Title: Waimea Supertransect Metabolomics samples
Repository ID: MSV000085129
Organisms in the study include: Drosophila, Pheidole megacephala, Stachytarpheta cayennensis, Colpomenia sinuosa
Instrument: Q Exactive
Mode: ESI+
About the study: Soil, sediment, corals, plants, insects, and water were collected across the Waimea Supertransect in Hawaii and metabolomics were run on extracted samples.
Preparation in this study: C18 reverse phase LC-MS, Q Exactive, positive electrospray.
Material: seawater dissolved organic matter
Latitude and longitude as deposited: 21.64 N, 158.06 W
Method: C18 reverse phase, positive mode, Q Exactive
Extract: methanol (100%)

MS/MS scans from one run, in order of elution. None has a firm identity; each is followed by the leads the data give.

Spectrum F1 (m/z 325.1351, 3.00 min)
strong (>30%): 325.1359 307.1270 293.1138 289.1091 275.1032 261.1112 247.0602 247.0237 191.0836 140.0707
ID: Neutral losses: H2O to 307.1270. Tentative formulas, best first: C13H22N2NaO6+ (82% of fragment height).

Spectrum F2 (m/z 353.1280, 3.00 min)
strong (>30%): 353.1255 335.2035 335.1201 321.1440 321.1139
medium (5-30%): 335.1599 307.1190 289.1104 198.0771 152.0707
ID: Neutral losses: H2O to 335.1201.

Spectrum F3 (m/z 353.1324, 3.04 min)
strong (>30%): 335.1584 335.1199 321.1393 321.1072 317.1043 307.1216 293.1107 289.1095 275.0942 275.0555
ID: Neutral losses: CH4O to 321.1072, C2H4O2 to 293.1107. Tentative formulas, best first: C20H18FN2O3+ (76% of fragment height). Under C20H18FN2O3+: peaks explained: 335.1199 C20H16FN2O2+, 321.1072 C19H14FN2O2+, 293.1107 C18H14FN2O+.

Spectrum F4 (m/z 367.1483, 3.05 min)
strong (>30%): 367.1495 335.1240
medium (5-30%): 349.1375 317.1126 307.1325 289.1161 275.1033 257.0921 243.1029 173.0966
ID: Best ion formula, uncertain: C21H20FN2O3+. A better scan would help confirm this.

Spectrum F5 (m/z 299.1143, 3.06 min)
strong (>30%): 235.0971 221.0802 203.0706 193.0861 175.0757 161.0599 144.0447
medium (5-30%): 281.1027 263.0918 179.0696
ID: Likely formula C14H18O7 ([M+H]+, ion C14H19O7+).
Peak assignments: 281.1027 = C14H17O6+ (loss of H2O) | 263.0918 = C14H15O5+ (loss of 2 H2O) | 235.0971 = C13H15O4+ (loss of CH2O2 + H2O) | 203.0706 = C12H11O3+ (loss of C2H8O4) | 193.0861 = C11H13O3+ (loss of C3H6O4) | 175.0757 = C11H11O2+ (loss of C3H8O5) | 161.0599 = C10H9O2+ (loss of C4H10O5)

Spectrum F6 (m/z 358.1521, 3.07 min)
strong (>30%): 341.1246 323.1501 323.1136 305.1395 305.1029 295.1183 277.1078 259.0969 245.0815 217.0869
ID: Reads as metal adduct ion.

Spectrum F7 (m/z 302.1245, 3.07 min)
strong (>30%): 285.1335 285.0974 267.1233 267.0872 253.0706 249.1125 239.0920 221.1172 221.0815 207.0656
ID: Best ion formula, uncertain: C13H20NO7+.
Peak assignments: 285.0974 = C13H17O7+ (loss of NH3) | 267.0872 = C13H15O6+ (loss of H2O + NH3) | 253.0706 = C12H13O6+ (loss of CH7NO) | 239.0920 = C12H15O5+ (loss of CH5NO2) | 221.0815 = C12H13O4+ (loss of CH7NO3) | 207.0656 = C11H11O4+ (loss of C2H9NO3)

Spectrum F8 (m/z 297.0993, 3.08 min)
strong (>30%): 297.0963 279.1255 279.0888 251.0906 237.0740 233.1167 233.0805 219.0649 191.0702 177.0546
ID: Neutral losses: H2O to 279.0888. Tentative formulas, best first: C14H17O7+ (66% of fragment height). Top candidate: [M+H]+ of C14H16O7. Under C14H17O7+: peaks explained: 279.0888 C14H15O6+, 233.0805 C13H13O4+, 219.0649 C12H11O4+, 191.0702 C11H11O3+, 177.0546 C10H9O3+.

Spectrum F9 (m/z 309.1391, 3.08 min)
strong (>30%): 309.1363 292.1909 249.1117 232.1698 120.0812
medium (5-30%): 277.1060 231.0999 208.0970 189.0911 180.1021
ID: Low-mass fragments fit 120.0812 C8H10N+. Commonly read as 120.0812 (phenylalanine immonium), though other structures fit.

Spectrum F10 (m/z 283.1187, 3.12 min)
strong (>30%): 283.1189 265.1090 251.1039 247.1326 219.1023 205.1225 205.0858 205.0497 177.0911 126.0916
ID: Best ion formula, uncertain: C14H19O6+.
Ranked candidates for C14H18O6 [M+H]+: CC1CCC2C(=O)C(=O)OC3OC4(C)CCC1C32OO4 (0.15) | CC1=C(C)C(=O)C2(CCC(C)(O)C(=O)O)OC2(C)C1=O (0.03) | something else (0.82)
Peak assignments: 283.1189 = C14H19O6+ precursor | 265.1090 = C14H17O5+ (loss of H2O) | 219.1023 = C13H15O3+ (loss of CH2O2 + H2O) | 205.1225 = C13H17O2+ (loss of CH2O4) | 205.0858 = C12H13O3+ (loss of C2H6O3) | 205.0497 = C11H9O4+ (loss of C3H10O2) | 177.0911 = C11H13O2+ (loss of C3H6O4)

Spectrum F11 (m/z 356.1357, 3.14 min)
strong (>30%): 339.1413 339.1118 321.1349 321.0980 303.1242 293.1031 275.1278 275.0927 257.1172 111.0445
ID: Best ion formula, uncertain: C16H22NO8+. A better scan would help confirm this.
Peak assignments: 321.0980 = C16H17O7+ (loss of H2O + NH3) | 293.1031 = C15H17O6+ (loss of CH5NO2) | 275.0927 = C15H15O5+ (loss of CH7NO3) | 111.0445 = C6H7O2+

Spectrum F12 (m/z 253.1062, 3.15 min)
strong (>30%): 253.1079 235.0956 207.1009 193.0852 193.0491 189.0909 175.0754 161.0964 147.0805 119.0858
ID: Composition C13H17O5+; not identified further. A better scan would help confirm this.
Peak assignments: 253.1079 = C13H17O5+ precursor | 193.0491 = C10H9O4+ (loss of C3H8O) | 189.0909 = C12H13O2+ (loss of CH2O2 + H2O) | 175.0754 = C11H11O2+ (loss of C2H6O3) | 161.0964 = C11H13O+ (loss of C2H4O4) | 147.0805 = C10H11O+ (loss of C3H6O4) | 119.0858 = C9H11+ (loss of C4H6O5)

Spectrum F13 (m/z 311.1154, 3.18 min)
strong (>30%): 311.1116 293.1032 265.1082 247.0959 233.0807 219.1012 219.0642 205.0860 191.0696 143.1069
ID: Likely formula C15H18O7 ([M+H]+, ion C15H19O7+).
Peak assignments: 311.1116 = C15H19O7+ precursor | 293.1032 = C15H17O6+ (loss of H2O) | 265.1082 = C14H17O5+ (loss of CH2O2) | 233.0807 = C13H13O4+ (loss of C2H6O3) | 219.1012 = C13H15O3+ (loss of C2H4O4) | 205.0860 = C12H13O3+ (loss of C3H6O4) | 143.1069 = C8H15O2+ (loss of C7H4O5)

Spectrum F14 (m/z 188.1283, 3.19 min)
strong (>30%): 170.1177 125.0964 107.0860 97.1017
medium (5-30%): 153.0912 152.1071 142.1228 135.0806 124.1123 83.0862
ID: [M+H]+ of C9H17NO3; best candidate, uncertain: 9-amino-9-oxononanoic acid, NC(=O)CCCCCCCC(=O)O. Class: Fatty Acyls.
Ranked candidates for C9H17NO3 [M+H]+: 9-amino-9-oxononanoic acid, NC(=O)CCCCCCCC(=O)O (0.53) | 8-amino-7-oxononanoic acid, CC(N)C(=O)CCCCCC(=O)O (0.07) | 8-amino-2-methyl-8-oxooctanoic acid, CC(CCCCCC(N)=O)C(=O)O (0.05) | something else (0.35)
Peak assignments: 170.1177 = C9H16NO2+ (loss of H2O) | 153.0912 = C9H13O2+ (loss of H2O + NH3) | 152.1071 = C9H14NO+ (loss of 2 H2O) | 142.1228 = C8H16NO+ (loss of CH2O2) | 135.0806 = C9H11O+ (loss of 2 H2O + NH3) | 125.0964 = C8H13O+ (loss of CH5NO2) | 124.1123 = C8H14N+ (loss of CH2O2 + H2O) | 107.0860 = C8H11+ (loss of CH7NO3) | 97.1017 = C7H13+ (loss of C2H5NO3) | 83.0862 = C6H11+ (loss of C3H7NO3)

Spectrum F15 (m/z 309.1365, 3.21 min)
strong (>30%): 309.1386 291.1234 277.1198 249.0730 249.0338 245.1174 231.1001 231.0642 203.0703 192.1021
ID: No annotation.

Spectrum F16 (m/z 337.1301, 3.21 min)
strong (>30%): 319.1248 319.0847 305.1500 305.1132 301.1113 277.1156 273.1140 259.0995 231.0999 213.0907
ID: Neutral losses: 2 H2O to 301.1113, CH2O2 + H2O to 273.1140.

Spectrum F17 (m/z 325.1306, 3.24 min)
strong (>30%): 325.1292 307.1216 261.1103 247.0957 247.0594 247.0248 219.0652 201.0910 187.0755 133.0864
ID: Best ion formula, uncertain: C16H21O7+.
Peak assignments: 325.1292 = C16H21O7+ precursor | 219.0652 = C12H11O4+ (loss of C4H10O3) | 201.0910 = C13H13O2+ (loss of C3H8O5) | 187.0755 = C12H11O2+ (loss of C4H10O5) | 133.0864 = C6H13O3+ (loss of C10H8O4)

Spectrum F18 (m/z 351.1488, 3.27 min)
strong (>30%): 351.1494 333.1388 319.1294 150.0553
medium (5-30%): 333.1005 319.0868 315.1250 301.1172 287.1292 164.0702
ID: Neutral losses: H2O to 333.1388.

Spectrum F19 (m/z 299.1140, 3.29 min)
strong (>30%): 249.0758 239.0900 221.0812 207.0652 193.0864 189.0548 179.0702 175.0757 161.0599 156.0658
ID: Likely formula C14H18O7 ([M+H]+, ion C14H19O7+). A better scan would help confirm this.
Peak assignments: 249.0758 = C13H13O5+ (loss of CH6O2) | 221.0812 = C12H13O4+ (loss of C2H6O3) | 207.0652 = C11H11O4+ (loss of C3H8O3) | 193.0864 = C11H13O3+ (loss of C3H6O4) | 189.0548 = C11H9O3+ (loss of C3H10O4) | 179.0702 = C10H11O3+ (loss of C4H8O4) | 175.0757 = C11H11O2+ (loss of C3H8O5) | 161.0599 = C10H9O2+ (loss of C4H10O5)

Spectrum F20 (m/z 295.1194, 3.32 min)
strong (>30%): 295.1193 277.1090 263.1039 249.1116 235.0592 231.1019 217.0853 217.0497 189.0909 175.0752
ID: Best ion formula, uncertain: C15H19O6+.
Peak assignments: 295.1193 = C15H19O6+ precursor | 277.1090 = C15H17O5+ (loss of H2O) | 249.1116 = C14H17O4+ (loss of CH2O2) | 231.1019 = C14H15O3+ (loss of CH2O2 + H2O) | 217.0497 = C12H9O4+ (loss of C3H10O2) | 189.0909 = C12H13O2+ (loss of C3H6O4) | 175.0752 = C11H11O2+ (loss of C4H8O4)

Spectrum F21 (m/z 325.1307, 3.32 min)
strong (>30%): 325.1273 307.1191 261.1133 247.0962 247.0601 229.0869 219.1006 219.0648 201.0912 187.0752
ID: Best ion formula, uncertain: C16H21O7+. A better scan would help confirm this.
Peak assignments: 325.1273 = C16H21O7+ precursor | 307.1191 = C16H19O6+ (loss of H2O) | 261.1133 = C15H17O4+ (loss of CH2O2 + H2O) | 247.0962 = C14H15O4+ (loss of C2H6O3) | 247.0601 = C13H11O5+ (loss of C3H10O2) | 229.0869 = C14H13O3+ (loss of C2H8O4) | 219.0648 = C12H11O4+ (loss of C4H10O3) | 201.0912 = C13H13O2+ (loss of C3H8O5) | 187.0752 = C12H11O2+ (loss of C4H10O5)

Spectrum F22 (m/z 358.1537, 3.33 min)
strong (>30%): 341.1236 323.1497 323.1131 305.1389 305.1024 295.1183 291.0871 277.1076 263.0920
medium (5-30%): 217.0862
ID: No annotation.

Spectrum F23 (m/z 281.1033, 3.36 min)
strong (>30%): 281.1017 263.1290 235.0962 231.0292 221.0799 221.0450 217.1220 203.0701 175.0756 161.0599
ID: Composition C14H17O6+; not identified further.
Peak assignments: 281.1017 = C14H17O6+ precursor | 235.0962 = C13H15O4+ (loss of CH2O2) | 221.0450 = C11H9O5+ (loss of C3H8O) | 203.0701 = C12H11O3+ (loss of C2H6O3) | 175.0756 = C11H11O2+ (loss of C3H6O4) | 161.0599 = C10H9O2+ (loss of C4H8O4)

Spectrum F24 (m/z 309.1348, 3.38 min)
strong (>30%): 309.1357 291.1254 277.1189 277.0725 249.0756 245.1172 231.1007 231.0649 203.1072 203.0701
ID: Likely formula C16H20O6 ([M+H]+, ion C16H21O6+). A better scan would help confirm this.
Ranked candidates for C16H20O6 [M+H]+: Cornexistin, CC=C1CC2=C(C(=O)OC2=O)C(CCC)C(O)C(=O)CC1O (0.51) | something else (0.49)
Peak assignments: 309.1357 = C16H21O6+ precursor | 291.1254 = C16H19O5+ (loss of H2O) | 249.0756 = C13H13O5+ (loss of C3H8O) | 245.1172 = C15H17O3+ (loss of CH2O2 + H2O) | 231.0649 = C13H11O4+ (loss of C3H10O2) | 203.1072 = C13H15O2+ (loss of C3H6O4) | 203.0701 = C12H11O3+ (loss of C4H10O3)

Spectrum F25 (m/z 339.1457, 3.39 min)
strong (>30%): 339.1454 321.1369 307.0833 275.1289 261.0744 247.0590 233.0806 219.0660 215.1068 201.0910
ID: Reads as metal adduct ion.

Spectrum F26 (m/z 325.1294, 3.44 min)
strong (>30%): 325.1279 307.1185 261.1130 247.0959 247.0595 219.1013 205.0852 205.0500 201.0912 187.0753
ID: Likely formula C16H20O7 ([M+H]+, ion C16H21O7+).
Peak assignments: 325.1279 = C16H21O7+ precursor | 307.1185 = C16H19O6+ (loss of H2O) | 261.1130 = C15H17O4+ (loss of CH2O2 + H2O) | 247.0959 = C14H15O4+ (loss of C2H6O3) | 247.0595 = C13H11O5+ (loss of C3H10O2) | 219.1013 = C13H15O3+ (loss of C3H6O4) | 205.0500 = C11H9O4+ (loss of C5H12O3) | 201.0912 = C13H13O2+ (loss of C3H8O5) | 187.0753 = C12H11O2+ (loss of C4H10O5)

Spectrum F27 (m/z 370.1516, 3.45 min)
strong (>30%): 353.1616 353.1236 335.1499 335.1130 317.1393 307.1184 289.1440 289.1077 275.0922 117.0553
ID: Composition C17H24NO8+; not identified further.
Peak assignments: 353.1236 = C17H21O8+ (loss of NH3) | 335.1130 = C17H19O7+ (loss of H2O + NH3) | 307.1184 = C16H19O6+ (loss of CH5NO2) | 289.1077 = C16H17O5+ (loss of CH7NO3) | 275.0922 = C15H15O5+ (loss of C2H9NO3) | 117.0553 = C5H9O3+

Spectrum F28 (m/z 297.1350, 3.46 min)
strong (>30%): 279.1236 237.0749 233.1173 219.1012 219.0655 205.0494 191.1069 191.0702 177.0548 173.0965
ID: Likely formula C15H20O6 ([M+H]+, ion C15H21O6+).
Peak assignments: 279.1236 = C15H19O5+ (loss of H2O) | 233.1173 = C14H17O3+ (loss of CH2O2 + H2O) | 219.1012 = C13H15O3+ (loss of C2H6O3) | 219.0655 = C12H11O4+ (loss of C3H10O2) | 191.1069 = C12H15O2+ (loss of C3H6O4) | 191.0702 = C11H11O3+ (loss of C4H10O3) | 177.0548 = C10H9O3+ (loss of C5H12O3) | 173.0965 = C12H13O+ (loss of C3H8O5)

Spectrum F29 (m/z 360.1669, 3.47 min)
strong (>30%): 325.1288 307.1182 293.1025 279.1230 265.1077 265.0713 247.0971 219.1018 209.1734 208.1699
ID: Composition C16H26NO8+; not identified further.
Peak assignments: 325.1288 = C16H21O7+ (loss of H2O + NH3) | 307.1182 = C16H19O6+ (loss of 2 H2O + NH3) | 293.1025 = C15H17O6+ (loss of CH9NO2) | 279.1230 = C15H19O5+ (loss of CH7NO3) | 265.1077 = C14H17O5+ (loss of C2H9NO3) | 265.0713 = C13H13O6+ (loss of C3H13NO2) | 247.0971 = C14H15O4+ (loss of C2H11NO4) | 219.1018 = C13H15O3+ (loss of C3H11NO5) | 208.1699 = C13H22NO+ (loss of C3H4O7)

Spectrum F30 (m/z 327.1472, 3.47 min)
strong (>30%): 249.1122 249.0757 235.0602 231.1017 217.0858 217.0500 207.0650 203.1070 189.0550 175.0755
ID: Likely formula C16H22O7 ([M+H]+, ion C16H23O7+).
Peak assignments: 249.1122 = C14H17O4+ (loss of C2H6O3) | 249.0757 = C13H13O5+ (loss of C3H10O2) | 231.1017 = C14H15O3+ (loss of C2H8O4) | 217.0858 = C13H13O3+ (loss of C3H10O4) | 207.0650 = C11H11O4+ (loss of C5H12O3) | 203.1070 = C13H15O2+ (loss of C3H8O5) | 175.0755 = C11H11O2+ (loss of C5H12O5)

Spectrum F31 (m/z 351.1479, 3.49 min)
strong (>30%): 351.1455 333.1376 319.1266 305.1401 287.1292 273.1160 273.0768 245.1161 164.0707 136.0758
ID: Neutral losses: H2O to 333.1376.

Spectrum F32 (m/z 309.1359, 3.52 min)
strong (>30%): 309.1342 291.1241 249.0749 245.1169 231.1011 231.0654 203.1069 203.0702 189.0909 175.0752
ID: Likely calcium adduct ion: CaC13H26O4Na+.

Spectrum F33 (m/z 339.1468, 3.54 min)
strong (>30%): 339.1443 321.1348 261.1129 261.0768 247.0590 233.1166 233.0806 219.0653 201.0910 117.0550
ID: Reads as metal adduct ion.

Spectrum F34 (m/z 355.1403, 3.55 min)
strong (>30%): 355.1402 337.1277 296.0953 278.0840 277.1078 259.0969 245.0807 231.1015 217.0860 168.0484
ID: Best ion formula, uncertain: C17H23O8+.
Peak assignments: 355.1402 = C17H23O8+ precursor | 337.1277 = C17H21O7+ (loss of H2O) | 277.1078 = C15H17O5+ (loss of C2H6O3) | 259.0969 = C15H15O4+ (loss of C2H8O4) | 245.0807 = C14H13O4+ (loss of C3H10O4) | 231.1015 = C14H15O3+ (loss of C3H8O5) | 217.0860 = C13H13O3+ (loss of C4H10O5)
